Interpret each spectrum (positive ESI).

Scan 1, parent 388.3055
**MAIN PEAKS** 89.0597; 133.0858; 247.1329; 285.0390; 243.0991; 81.0699 [C6H9+]; 93.0698 [C7H9+]; 343.1880; 57.0340 [C3H5O+]; 107.0856 [C8H11+]; 67.0545 [C5H7+]; 95.0855 [C7H11+]; 55.0547 [C4H7+]; 109.1011 [C8H13+]; 143.0105; 57.0703 [C4H9+]; 119.0853 [C9H11+]; 371.2277
Annotation: Ion C21H42NO5+, likely [M+NH4]+ of C21H38O5; structure open. Estimated probability 0.89. Observed at 3.3 min.

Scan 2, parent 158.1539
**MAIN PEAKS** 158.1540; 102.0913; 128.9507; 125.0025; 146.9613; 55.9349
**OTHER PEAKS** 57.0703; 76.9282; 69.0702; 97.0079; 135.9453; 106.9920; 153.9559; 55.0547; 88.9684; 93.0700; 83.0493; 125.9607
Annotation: Ion C9H20NO+, likely [M+H]+ of C9H19NO; structure open. Observed at 3.3 min.

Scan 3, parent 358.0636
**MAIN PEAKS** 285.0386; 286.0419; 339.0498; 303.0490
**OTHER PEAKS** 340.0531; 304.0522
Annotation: Tentative composition C18H13O8+. The selected precursor is its M+1 isotope peak. Estimated probability 0.70. Observed at 3.3 min.

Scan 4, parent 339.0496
**MAIN PEAKS** 285.0387 [C15H9O6+ loss of C3H2O]; 303.0491; 339.0499 [C18H11O7+ (precursor)]
**OTHER PEAKS** 286.0421
Annotation: Tentative composition C18H11O7+. Estimated probability 0.89. Observed at 3.3 min.

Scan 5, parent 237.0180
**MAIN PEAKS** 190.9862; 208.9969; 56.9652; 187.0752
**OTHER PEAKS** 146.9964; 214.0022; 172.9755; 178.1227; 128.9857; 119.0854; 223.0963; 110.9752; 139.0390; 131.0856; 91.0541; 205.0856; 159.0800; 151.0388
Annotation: Reads as inorganic or metal-containing ion. Estimated probability 0.80. Observed at 3.4 min.

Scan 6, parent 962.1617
**MAIN PEAKS** 357.0605 [C18H13O8+]; 339.0500 [C18H11O7+]; 285.0388 [C15H9O6+]
**OTHER PEAKS** 303.0490 [C15H11O7+]; 358.0639; 340.0535; 286.0421
Annotation: Likely Fumarprotocetraric Acid, Cc1cc(O)c(C=O)c2c1C(=O)Oc1c(COC(=O)C=CC(=O)O)c(O)c(C(=O)O)c(C)c1O2 (C22H16O12, [2M+NH4]+). Another ion of the same compound would help confirm this. Estimated probability 0.83. Observed at 3.4 min.

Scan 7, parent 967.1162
**MAIN PEAKS** 379.0425; 361.0321; 335.0522 [C17H12NaO6+]
**OTHER PEAKS** 380.0456; 495.0535; 362.0349
Annotation: Likely Fumarprotocetraric Acid, Cc1cc(O)c(C=O)c2c1C(=O)Oc1c(COC(=O)C=CC(=O)O)c(O)c(C(=O)O)c(C)c1O2 (C22H16O12, [2M+Na]+). Likely class: Depsides and depsidones. Another ion of the same compound would help confirm this. Estimated probability 0.78. Observed at 3.4 min.

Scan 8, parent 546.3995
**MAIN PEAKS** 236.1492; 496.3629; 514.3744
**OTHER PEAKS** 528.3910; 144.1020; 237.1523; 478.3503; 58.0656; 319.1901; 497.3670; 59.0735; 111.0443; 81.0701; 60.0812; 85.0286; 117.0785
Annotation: Precursor loses CH4O to 514.3744. Ranked ion formulas (unconfirmed): C29H56NO8+ 0.81. Top candidate: [M+H]+ of C29H55NO8. Under C29H56NO8+: main product ions: 528.3910 C29H54NO7+, 514.3744 C28H52NO7+, 496.3629 C28H50NO6+, 236.1492 C10H22NO5+, 144.1020 C7H14NO2+, 58.0656 C3H8N+. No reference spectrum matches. Observed at 3.4 min.

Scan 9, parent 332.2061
**MAIN PEAKS** 149.0600 [C9H9O2+]; 81.0701 [C6H9+]; 105.0697 [C8H9+]; 95.0856 [C7H11+]; 121.1014 [C9H13+]; 67.0545 [C5H7+]; 93.0701 [C7H9+]; 245.1148; 131.0855 [C10H11+]; 107.0853 [C8H11+]; 91.0544 [C7H7+]; 69.0701 [C5H9+]; 109.1013 [C8H13+]; 237.1116 [C13H17O4+ loss of C3H13NO2]; 119.0855 [C9H11+]; 180.1017 [C10H14NO2+]
**OTHER PEAKS** 79.0545 [C6H7+]; 257.0445
Annotation: Tentative composition C16H30NO6+. Estimated probability 0.59. Observed at 3.4 min.

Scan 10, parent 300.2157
**MAIN PEAKS** 89.0597; 133.0857; 109.1013 [C8H13+]; 283.1757; 95.0856 [C7H11+]; 149.1327 [C11H17+]; 121.1015 [C9H13+]; 119.0856 [C9H11+]; 81.0700 [C6H9+]; 123.1171 [C9H15+]; 281.2473; 107.0856 [C8H11+]; 67.0546 [C5H7+]; 91.0543 [C7H7+]; 177.1124
**OTHER PEAKS** 131.0854 [C10H11+]; 85.0650 [C5H9O+]; 205.1952 [C15H25+ loss of CH5NO4]
Annotation: Tentative composition C16H30NO4+. Estimated probability 0.82. Observed at 3.4 min.

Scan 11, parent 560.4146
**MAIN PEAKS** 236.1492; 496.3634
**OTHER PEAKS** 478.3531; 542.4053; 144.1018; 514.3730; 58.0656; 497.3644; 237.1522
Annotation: Ranked ion formulas (unconfirmed): C30H58NO8+ 0.90. Top candidate: [M+H]+ of C30H57NO8. Under C30H58NO8+: fragments: 542.4053 C30H56NO7+, 514.3730 C28H52NO7+, 496.3634 C28H50NO6+, 478.3531 C28H48NO5+, 236.1492 C10H22NO5+, 144.1018 C7H14NO2+, 58.0656 C3H8N+. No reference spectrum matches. Observed at 3.4 min.

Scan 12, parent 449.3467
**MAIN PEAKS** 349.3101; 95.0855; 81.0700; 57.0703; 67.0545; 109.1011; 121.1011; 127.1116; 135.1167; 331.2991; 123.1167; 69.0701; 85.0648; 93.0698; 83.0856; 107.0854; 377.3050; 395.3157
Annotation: Precursor loses 3 H2O to 395.3157. Ranked ion formulas (unconfirmed): C24H49O7+ 0.71. Top candidate: [M+H]+ of C24H48O7. Under C24H49O7+: fragment formulas: 395.3157 C24H43O4+, 377.3050 C24H41O3+, 349.3101 C23H41O2+, 331.2991 C23H39O+, 135.1167 C10H15+, 127.1116 C8H15O+, 123.1167 C9H15+, 121.1011 C9H13+, 109.1011 C8H13+, 107.0854 C8H11+, 95.0855 C7H11+, 93.0698 C7H9+, 85.0648 C5H9O+, 83.0856 C6H11+, 81.0700 C6H9+, 69.0701 C5H9+, 67.0545 C5H7+, 57.0703 C4H9+. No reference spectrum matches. Observed at 3.4 min.

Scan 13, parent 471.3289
**MAIN PEAKS** 471.3293 [C24H48NaO7+ (precursor)]; 409.3288 [C23H46NaO4+ loss of CH2O3]
**OTHER PEAKS** 425.3237 [C23H46NaO5+ loss of CH2O2]; 453.3177 [C24H46NaO6+ loss of H2O]; 410.3307; 426.3265; 311.0531; 107.0854; 198.1858; 184.1696
Annotation: Tentative composition C24H48NaO7+. Estimated probability 0.56. Observed at 3.4 min.

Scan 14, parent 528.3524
**MAIN PEAKS** 236.1492 [C10H22NO5+]; 528.3528 [C28H50NO8+ (precursor)]; 510.3422 [C28H48NO7+ loss of H2O]
**OTHER PEAKS** 423.2742 [C24H39O6+]; 58.0655 [C3H8N+]; 144.1018 [C7H14NO2+]; 390.2481 [C19H36NO7+]; 60.0811; 237.1525; 451.2688; 162.1123
Annotation: A weak lead: LDGTS 18:3;O2, C28H49NO8, [M+H]+. Estimated probability 0.74. Observed at 3.4 min.

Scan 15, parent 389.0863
**MAIN PEAKS** 285.0388 [C15H9O6+]; 339.0500 [C18H11O7+ loss of CH6O2]; 303.0491 [C15H11O7+ loss of C4H6O2]
**OTHER PEAKS** 286.0420; 357.0605 [C18H13O8+ loss of CH4O]
Annotation: [M+H]+ of C19H16O9; probably 9'-methylprotocetraric acid, COCc1c(O)c(C(=O)O)c(C)c2c1OC(=O)c1c(C)cc(O)c(C=O)c1O2 or a near isomer. Estimated probability 0.76. Observed at 3.4 min.
Structure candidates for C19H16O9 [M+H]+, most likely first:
  9'-methylprotocetraric acid, COCc1c(O)c(C(=O)O)c(C)c2c1OC(=O)c1c(C)cc(O)c(C=O)c1O2 (43%)
  none of these (57%)

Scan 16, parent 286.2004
**MAIN PEAKS** 237.1119; 205.0861; 187.0751; 119.0854 [C9H11+]; 177.0908; 193.1226 [C12H17O2+ loss of C3H11NO2]; 81.0337 [C5H5O+]; 149.0960 [C10H13O+]; 131.0856 [C10H11+]; 216.0181
**OTHER PEAKS** 159.0808; 211.1324 [C12H19O3+ loss of C3H9NO]; 121.1011 [C9H13+]; 91.0543 [C7H7+]; 147.1168 [C11H15+]; 93.0699 [C7H9+]; 133.1012 [C10H13+]; 194.1256
Annotation: Tentative composition C15H28NO4+. A better scan would help confirm this. Estimated probability 0.79. Observed at 3.4 min.

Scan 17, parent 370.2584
**MAIN PEAKS** 285.0388; 109.0648 [C7H9O+]; 81.0700 [C6H9+]; 289.1793 [C18H25O3+ loss of C2H11NO2]; 95.0855 [C7H11+]; 353.0659; 67.0546 [C5H7+]; 121.1011 [C9H13+]; 303.0490; 93.0698 [C7H9+]; 107.0854 [C8H11+]; 89.0598; 351.2898
**OTHER PEAKS** 57.0703 [C4H9+]; 307.1888 [C18H27O4+ loss of C2H9NO]; 109.1012 [C8H13+]; 71.0857 [C5H11+]; 339.0493
Annotation: Ion C20H36NO5+, likely [M+NH4]+ of C20H32O5; structure open. Estimated probability 0.89. Observed at 3.4 min.

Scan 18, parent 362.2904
**MAIN PEAKS** 71.0494 [C4H7O+]; 173.1172 [C9H17O3+]; 155.1430 [C10H19O+]; 81.0700 [C6H9+]; 67.0545 [C5H7+]; 109.1012 [C8H13+]; 155.1067 [C9H15O2+]; 123.1167 [C9H15+]; 189.1120 [C9H17O4+]; 277.2156 [C18H29O2+ loss of CH11NO3]; 125.0960 [C8H13O+]; 227.1643; 97.1012 [C7H13+]; 95.0855 [C7H11+]
**OTHER PEAKS** 99.0803 [C6H11O+]; 93.0699 [C7H9+]; 135.1168 [C10H15+]; 71.0858 [C5H11+]
Annotation: A weak lead: FA 19:1;O3, C19H36O5, [M+NH4]+. Estimated probability 0.65. Observed at 3.4 min.

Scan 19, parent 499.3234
**MAIN PEAKS** 499.3233 [C25H48NaO8+ (precursor)]; 125.0232 [C6H5O3+]; 69.0337 [C4H5O+]; 97.0283 [C5H5O2+]; 93.0699 [C7H9+]; 145.1010 [C11H13+]; 131.0855 [C10H11+]; 105.0697 [C8H9+]; 91.0542 [C7H7+]; 133.1013 [C10H13+]; 79.0543 [C6H7+]; 119.0853 [C9H11+]; 103.0390 [C4H7O3+]; 187.1490 [C14H19+]; 57.0339 [C3H5O+]; 81.0700 [C6H9+]; 211.1479 [C16H19+]; 95.0854 [C7H11+]
Annotation: Ion C25H48NaO8+, likely [M+Na]+ of C25H48O8; structure open. A better scan would help confirm this. Estimated probability 0.84. Observed at 3.4 min.
Structure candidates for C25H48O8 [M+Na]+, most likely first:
  Tetrasclerol A, CCCCCCCCC(O)C(O)CCC(O)C(O)CCCC(CCCCC(=O)O)OC(C)=O (18%)
  none of these (82%)

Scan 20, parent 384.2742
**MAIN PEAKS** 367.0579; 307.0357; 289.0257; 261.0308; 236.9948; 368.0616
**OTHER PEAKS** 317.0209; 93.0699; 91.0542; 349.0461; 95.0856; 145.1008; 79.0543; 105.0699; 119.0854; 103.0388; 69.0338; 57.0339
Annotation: Tentative composition C21H38NO5+. Much of the strong signal is not assigned to this ion. Observed at 3.4 min.

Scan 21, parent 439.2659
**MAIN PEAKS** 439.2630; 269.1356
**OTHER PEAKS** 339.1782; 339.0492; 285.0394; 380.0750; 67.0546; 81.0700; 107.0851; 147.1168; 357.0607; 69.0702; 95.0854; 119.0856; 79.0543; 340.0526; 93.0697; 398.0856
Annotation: Low-mass fragments fit 147.1168 C11H15+, 119.0856 C9H11+, 107.0851 C8H11+, 95.0854 C7H11+, 93.0697 C7H9+, 81.0700 C6H9+, 79.0543 C6H7+, 69.0702 C5H9+, 67.0546 C5H7+. No confident formula. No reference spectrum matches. Observed at 3.4 min.

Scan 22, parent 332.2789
**MAIN PEAKS** 286.0786; 279.2309 [C18H31O2+ loss of 2 H2O + NH3]; 95.0855 [C7H11+]; 81.0700 [C6H9+]; 67.0546 [C5H7+]; 149.0598; 109.1010 [C8H13+]; 83.0858 [C6H11+]; 71.0856 [C5H11+]; 99.0807 [C6H11O+]; 107.0855 [C8H11+]; 147.1168 [C11H15+]; 121.1013 [C9H13+]; 314.0732; 93.0698 [C7H9+]; 125.0962 [C8H13O+]; 97.1012 [C7H13+]; 135.1166 [C10H15+]
Annotation: Tentative composition C18H38NO4+. Estimated probability 0.83. Observed at 3.5 min.

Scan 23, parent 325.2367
**MAIN PEAKS** 81.0700 [C6H9+]; 121.1011 [C9H13+]; 95.0855 [C7H11+]; 111.0805 [C7H11O+]; 135.1166 [C10H15+]; 93.0699 [C7H9+]; 67.0545 [C5H7+]; 107.0855 [C8H11+]; 109.1012 [C8H13+]; 215.1795 [C16H23+]; 233.1900 [C16H25O+ loss of C3H8O3]; 275.1639; 79.0543 [C6H7+]; 133.1011 [C10H13+]; 119.0855 [C9H11+]; 131.0856 [C10H11+]; 159.1168 [C12H15+]; 145.1012 [C11H13+]
Annotation: A weak lead: MG 16:3, C19H32O4, [M+H]+. Estimated probability 0.72. Observed at 3.5 min.

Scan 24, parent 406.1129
**MAIN PEAKS** 285.0388 [C15H9O6+]; 339.0501 [C18H11O7+ loss of CH9NO2]; 357.0606 [C18H13O8+ loss of CH7NO]; 303.0493 [C15H11O7+]
**OTHER PEAKS** 340.0532; 286.0420; 358.0639
Annotation: [M+NH4]+ of C19H16O9; best candidate, uncertain: 9'-methylprotocetraric acid, COCc1c(O)c(C(=O)O)c(C)c2c1OC(=O)c1c(C)cc(O)c(C=O)c1O2. Estimated probability 0.52. Observed at 3.5 min.
Structure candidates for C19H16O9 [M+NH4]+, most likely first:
  9'-methylprotocetraric acid, COCc1c(O)c(C(=O)O)c(C)c2c1OC(=O)c1c(C)cc(O)c(C=O)c1O2 (52%)
  none of these (48%)

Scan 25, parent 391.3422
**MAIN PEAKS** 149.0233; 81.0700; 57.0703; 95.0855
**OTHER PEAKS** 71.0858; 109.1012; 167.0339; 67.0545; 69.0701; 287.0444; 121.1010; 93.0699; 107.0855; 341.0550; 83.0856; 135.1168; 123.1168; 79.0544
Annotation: Low-mass fragments fit 135.1168 C10H15+, 123.1168 C9H15+, 121.1010 C9H13+, 109.1012 C8H13+, 107.0855 C8H11+, 95.0855 C7H11+, 93.0699 C7H9+, 83.0856 C6H11+, 81.0700 C6H9+, 71.0858 C5H11+, 69.0701 C5H9+, 67.0545 C5H7+, 57.0703 C4H9+. No confident formula. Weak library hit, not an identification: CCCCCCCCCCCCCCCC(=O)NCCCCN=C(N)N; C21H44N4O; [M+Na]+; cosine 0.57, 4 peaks. Observed at 3.5 min.

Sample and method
Source given for the study: environmental samples
Instrument: Q Exactive
Preparation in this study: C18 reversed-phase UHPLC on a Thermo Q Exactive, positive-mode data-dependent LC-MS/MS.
Method: C18 reversed-phase UHPLC, Q Exactive, positive mode
Study: EMP 500 Metabolomics
Keywords: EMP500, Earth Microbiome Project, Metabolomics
